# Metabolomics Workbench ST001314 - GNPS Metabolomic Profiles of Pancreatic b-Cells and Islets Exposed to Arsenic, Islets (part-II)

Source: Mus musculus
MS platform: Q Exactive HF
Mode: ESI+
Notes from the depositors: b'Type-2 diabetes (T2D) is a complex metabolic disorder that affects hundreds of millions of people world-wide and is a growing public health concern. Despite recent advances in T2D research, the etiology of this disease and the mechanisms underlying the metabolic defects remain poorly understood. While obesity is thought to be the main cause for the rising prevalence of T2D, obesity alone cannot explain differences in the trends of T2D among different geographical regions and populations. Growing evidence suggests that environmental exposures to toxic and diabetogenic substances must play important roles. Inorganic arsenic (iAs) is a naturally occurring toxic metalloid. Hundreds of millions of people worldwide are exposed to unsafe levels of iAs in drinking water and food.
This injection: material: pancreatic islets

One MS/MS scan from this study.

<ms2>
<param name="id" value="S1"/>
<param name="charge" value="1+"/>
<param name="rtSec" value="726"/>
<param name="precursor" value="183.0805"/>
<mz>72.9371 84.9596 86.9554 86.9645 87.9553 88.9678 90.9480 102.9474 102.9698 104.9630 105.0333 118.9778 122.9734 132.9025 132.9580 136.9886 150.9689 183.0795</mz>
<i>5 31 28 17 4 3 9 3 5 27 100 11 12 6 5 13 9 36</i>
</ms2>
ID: Tentatively Benzophenone, O=C(c1ccccc1)c1ccccc1 (C13H10O, [M+H]+). Much of the strong signal is not assigned to this ion.
